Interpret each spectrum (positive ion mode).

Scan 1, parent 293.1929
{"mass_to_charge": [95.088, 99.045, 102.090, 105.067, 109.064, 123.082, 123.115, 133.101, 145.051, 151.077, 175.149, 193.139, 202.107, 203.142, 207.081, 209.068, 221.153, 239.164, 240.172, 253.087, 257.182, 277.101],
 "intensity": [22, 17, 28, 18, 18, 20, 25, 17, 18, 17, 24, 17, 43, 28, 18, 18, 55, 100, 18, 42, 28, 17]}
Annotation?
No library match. No confident formula. By mass alone: 133.101 C10H13+. It comes off at 2.8 min.

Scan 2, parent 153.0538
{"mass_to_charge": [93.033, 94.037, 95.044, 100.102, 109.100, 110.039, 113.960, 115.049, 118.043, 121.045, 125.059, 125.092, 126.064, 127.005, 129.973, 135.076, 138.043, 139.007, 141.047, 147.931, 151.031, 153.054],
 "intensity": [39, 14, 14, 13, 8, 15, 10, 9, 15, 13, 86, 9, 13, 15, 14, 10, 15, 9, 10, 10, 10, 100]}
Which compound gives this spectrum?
The ion is C8H9O3+. This scan alone may not settle the call. It comes off at 2.8 min.

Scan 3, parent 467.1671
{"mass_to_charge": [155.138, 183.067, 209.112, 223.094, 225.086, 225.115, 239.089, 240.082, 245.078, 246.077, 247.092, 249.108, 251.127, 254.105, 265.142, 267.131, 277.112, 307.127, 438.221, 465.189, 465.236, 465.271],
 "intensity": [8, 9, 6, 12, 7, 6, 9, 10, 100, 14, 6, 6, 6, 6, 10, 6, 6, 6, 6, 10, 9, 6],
 "ann": ["", "", "", "C10H16NaO4+", "", "", "C10H16NaO5+", "", "C12H14NaO4+", "", "", "", "", "", "", "", "", "", "", "", "", ""]}
Identity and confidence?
The ion is C24H28NaO8+. This scan alone may not settle the call. Confidence 0.94. It comes off at 2.9 min.

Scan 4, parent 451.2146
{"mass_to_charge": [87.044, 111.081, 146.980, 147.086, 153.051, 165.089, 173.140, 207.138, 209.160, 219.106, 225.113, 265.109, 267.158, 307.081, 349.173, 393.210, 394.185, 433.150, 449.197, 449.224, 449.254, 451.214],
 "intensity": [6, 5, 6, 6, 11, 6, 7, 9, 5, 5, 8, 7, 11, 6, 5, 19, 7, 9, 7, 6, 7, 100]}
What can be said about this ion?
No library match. No confident formula. By mass alone: 111.081 C7H11O+, 87.044 C4H7O2+. It comes off at 3.0 min.

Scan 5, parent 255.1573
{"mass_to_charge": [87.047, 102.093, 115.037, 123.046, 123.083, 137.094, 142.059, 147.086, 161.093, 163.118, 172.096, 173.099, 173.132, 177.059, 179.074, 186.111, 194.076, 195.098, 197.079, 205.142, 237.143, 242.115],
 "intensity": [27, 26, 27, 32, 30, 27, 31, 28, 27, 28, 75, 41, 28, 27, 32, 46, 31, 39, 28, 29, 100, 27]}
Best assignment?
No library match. No confident formula. It comes off at 3.0 min.

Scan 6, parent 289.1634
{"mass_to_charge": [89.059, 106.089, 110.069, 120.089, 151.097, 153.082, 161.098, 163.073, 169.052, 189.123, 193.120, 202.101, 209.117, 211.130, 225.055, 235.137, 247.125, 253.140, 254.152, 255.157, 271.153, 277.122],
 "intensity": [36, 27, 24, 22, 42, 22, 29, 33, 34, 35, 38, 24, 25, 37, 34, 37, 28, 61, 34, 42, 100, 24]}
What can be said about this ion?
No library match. No confident formula. Losses from the precursor: H2O to 271.153. By mass alone: 89.059 C4H9O2+. Often a marker: 89.059 (polyethylene glycol unit); isomers are possible. It comes off at 3.0 min.

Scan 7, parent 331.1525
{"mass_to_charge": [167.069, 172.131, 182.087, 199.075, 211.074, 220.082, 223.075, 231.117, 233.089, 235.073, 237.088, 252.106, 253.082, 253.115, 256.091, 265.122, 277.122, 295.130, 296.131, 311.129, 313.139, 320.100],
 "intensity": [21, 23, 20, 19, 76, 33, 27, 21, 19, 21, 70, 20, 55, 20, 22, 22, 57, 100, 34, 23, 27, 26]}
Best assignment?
The ion is C19H23O5+. This scan alone may not settle the call. Some main peaks are unassigned, so the spectrum may be mixed. It comes off at 3.0 min.

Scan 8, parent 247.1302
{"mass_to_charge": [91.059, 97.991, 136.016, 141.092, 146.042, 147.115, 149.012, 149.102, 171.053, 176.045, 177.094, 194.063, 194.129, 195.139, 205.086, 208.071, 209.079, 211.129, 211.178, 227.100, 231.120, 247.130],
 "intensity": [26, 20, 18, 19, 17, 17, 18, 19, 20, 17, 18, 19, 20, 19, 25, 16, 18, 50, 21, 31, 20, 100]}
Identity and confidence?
The ion is C13H20NaO3+. This ion alone may not settle the call. Some main peaks are unassigned, so the spectrum may be mixed. It comes off at 3.0 min.

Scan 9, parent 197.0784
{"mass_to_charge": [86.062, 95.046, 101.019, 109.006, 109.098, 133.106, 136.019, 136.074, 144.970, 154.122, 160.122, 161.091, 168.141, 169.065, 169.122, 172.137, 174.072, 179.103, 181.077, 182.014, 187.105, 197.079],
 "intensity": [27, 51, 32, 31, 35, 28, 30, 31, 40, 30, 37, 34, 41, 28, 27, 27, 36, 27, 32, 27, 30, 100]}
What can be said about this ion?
The ion is C8H14NaO4+. This ion alone may not settle the call. Some main peaks are unassigned, so the spectrum may be mixed. It comes off at 3.0 min.

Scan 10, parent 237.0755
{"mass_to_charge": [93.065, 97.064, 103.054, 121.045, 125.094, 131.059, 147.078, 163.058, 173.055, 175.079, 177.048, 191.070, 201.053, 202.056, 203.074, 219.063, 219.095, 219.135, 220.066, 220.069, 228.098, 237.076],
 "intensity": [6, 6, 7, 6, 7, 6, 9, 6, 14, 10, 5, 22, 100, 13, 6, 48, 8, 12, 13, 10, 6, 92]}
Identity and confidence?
Likely formula C12H12O5 ([M+H]+, ion C12H13O5+). It comes off at 3.2 min.

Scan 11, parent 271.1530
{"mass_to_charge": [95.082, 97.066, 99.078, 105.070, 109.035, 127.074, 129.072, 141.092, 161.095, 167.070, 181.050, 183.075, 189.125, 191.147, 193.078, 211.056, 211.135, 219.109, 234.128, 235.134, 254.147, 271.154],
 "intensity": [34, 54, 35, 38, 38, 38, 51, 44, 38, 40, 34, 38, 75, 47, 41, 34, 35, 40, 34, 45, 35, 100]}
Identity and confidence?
Best ion formula, uncertain: C14H23O5+. This scan alone may not settle the call. Some main peaks are unassigned, so the spectrum may be mixed. It comes off at 3.2 min.

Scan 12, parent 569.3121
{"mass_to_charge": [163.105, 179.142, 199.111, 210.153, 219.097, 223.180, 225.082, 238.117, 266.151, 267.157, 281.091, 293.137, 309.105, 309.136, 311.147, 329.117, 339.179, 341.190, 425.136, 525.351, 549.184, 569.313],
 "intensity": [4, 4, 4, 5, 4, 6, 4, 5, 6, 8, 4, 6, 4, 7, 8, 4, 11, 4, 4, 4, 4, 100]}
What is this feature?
Best ion formula, uncertain: C24H50NaO13+. This ion alone may not settle the call. It comes off at 3.2 min.

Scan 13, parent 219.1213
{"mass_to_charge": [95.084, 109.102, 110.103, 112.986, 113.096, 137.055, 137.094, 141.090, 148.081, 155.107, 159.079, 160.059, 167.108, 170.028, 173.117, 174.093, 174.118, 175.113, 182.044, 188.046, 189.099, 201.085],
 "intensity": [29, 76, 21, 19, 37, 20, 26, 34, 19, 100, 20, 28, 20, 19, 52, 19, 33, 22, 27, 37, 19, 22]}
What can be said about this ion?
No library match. No confident formula. By mass alone: 155.107 C9H15O2+, 109.102 C8H13+. It comes off at 3.3 min.

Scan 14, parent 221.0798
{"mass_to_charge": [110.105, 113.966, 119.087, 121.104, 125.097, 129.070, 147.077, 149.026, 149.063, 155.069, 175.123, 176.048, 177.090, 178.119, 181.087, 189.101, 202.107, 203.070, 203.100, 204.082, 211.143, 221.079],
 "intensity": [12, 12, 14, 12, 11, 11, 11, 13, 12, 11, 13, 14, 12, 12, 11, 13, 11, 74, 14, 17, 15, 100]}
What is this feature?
Best ion formula, uncertain: C12H13O4+. This scan alone may not settle the call. It comes off at 3.3 min.

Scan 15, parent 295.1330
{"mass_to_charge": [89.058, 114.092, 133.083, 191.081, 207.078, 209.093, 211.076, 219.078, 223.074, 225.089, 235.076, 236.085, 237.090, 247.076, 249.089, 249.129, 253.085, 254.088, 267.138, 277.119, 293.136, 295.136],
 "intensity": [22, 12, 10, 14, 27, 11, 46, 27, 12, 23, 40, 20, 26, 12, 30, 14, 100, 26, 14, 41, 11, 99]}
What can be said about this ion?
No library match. No confident formula. Losses from the precursor: CO to 267.138, C3H6 to 253.085. It comes off at 3.3 min.

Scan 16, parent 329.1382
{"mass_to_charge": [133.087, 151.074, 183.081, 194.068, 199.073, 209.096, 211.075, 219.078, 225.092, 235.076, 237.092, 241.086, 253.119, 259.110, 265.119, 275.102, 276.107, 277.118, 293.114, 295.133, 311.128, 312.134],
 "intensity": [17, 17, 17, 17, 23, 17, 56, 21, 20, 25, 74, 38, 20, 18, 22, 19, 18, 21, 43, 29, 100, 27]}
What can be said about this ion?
Likely formula C19H20O5 ([M+H]+, ion C19H21O5+). It comes off at 3.4 min.

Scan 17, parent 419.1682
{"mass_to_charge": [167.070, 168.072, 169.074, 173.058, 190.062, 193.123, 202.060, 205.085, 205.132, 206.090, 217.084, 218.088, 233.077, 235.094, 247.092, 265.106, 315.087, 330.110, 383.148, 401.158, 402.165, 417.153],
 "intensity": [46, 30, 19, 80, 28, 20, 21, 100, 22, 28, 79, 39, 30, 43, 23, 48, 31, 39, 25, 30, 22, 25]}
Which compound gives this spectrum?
[M+H]+ of C22H26O8; a weak lead is syringaresinol, COc1cc(C2OCC3C(c4cc(OC)c(O)c(OC)c4)OCC23)cc(OC)c1O or something close to it. It comes off at 3.4 min.

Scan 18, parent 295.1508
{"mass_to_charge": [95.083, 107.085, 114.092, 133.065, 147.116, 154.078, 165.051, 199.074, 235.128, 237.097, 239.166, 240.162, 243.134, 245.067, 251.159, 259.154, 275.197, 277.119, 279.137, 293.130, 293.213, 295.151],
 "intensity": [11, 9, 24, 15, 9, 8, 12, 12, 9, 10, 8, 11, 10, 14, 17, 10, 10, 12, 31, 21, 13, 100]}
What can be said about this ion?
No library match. No confident formula. Losses from the precursor: C2H4O2 to 235.128. By mass alone: 114.092 C6H12NO+, 107.085 C8H11+. It comes off at 3.5 min.

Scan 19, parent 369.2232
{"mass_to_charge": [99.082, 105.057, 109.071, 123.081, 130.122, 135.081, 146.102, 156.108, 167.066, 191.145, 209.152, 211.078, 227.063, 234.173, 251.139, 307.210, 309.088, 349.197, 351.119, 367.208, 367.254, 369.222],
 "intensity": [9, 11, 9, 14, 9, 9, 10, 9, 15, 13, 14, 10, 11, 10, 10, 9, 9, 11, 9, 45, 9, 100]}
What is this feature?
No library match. No confident formula. By mass alone: 135.081 C9H11O+, 123.081 C8H11O+. It comes off at 3.5 min.

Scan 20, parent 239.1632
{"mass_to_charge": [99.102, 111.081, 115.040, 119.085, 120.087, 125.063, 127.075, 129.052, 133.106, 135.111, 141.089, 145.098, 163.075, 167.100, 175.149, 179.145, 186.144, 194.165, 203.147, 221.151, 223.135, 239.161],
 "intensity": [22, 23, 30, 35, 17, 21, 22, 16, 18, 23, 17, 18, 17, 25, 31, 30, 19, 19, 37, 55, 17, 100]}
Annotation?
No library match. No confident formula. By mass alone: 119.085 C9H11+, 115.040 C5H7O3+. It comes off at 3.6 min.

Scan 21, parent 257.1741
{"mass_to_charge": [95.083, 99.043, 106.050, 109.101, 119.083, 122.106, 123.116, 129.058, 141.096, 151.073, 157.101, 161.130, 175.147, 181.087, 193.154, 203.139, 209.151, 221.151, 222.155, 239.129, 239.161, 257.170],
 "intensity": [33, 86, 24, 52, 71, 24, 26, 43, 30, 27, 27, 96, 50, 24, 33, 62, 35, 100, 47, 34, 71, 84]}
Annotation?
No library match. No confident formula. By mass alone: 109.101 C8H13+. It comes off at 3.6 min.

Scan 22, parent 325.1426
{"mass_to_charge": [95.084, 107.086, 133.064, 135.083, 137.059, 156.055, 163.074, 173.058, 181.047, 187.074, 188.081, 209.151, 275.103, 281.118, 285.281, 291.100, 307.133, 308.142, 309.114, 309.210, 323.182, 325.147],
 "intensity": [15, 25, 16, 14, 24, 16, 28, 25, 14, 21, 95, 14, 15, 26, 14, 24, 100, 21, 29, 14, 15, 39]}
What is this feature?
Best ion formula, uncertain: C20H21O4+. This scan alone may not settle the call. It comes off at 3.6 min.

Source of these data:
Listed for the study as a whole: Homo sapiens, environmental samples
Acquired on: maXis
Preparation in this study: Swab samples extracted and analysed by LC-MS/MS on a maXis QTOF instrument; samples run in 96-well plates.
Material: house wall surface
Title: Amazon skin and environmental samples
Keywords: Amazon, skin, environment
MassIVE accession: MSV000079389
